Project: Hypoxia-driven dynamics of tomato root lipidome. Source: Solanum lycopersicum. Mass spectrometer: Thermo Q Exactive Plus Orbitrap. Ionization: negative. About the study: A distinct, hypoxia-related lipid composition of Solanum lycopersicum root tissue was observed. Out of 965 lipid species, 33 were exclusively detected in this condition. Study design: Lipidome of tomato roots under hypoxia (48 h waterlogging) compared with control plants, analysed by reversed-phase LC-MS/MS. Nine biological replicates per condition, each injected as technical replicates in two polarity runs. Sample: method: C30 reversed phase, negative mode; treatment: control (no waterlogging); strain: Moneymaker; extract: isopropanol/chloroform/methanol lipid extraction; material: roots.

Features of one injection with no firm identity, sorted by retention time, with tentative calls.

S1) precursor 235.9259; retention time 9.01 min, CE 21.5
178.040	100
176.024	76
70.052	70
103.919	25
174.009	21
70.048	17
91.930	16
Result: Likely inorganic or metal-containing ion. This scan alone may not settle the call. Estimated probability 0.78.

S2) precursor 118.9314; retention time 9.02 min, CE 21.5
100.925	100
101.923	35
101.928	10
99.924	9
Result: Likely inorganic or metal-containing ion. Estimated probability 0.80. The spectrum may be mixed.

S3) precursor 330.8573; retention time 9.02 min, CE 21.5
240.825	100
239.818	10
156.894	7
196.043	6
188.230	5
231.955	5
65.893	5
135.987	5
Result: Likely inorganic or metal-containing ion. This scan alone may not settle the call. Estimated probability 0.78.

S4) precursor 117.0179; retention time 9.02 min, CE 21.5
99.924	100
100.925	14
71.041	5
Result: Likely inorganic or metal-containing ion. Estimated probability 0.80. The spectrum may be mixed.

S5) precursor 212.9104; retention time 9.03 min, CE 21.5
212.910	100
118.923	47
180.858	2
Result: Likely inorganic or metal-containing ion. Estimated probability 0.80.

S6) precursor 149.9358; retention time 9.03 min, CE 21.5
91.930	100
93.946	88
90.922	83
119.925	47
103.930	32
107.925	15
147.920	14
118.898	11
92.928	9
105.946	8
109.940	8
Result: Likely inorganic or metal-containing ion. Estimated probability 0.80.

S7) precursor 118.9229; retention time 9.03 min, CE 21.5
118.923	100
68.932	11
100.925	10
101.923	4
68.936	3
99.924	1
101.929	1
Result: Likely inorganic or metal-containing ion. Estimated probability 0.80. The spectrum may be mixed.

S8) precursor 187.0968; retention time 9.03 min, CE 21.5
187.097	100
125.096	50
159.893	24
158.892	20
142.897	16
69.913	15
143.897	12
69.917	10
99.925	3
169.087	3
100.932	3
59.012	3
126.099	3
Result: Likely inorganic or metal-containing ion. This scan alone may not settle the call. Estimated probability 0.78.
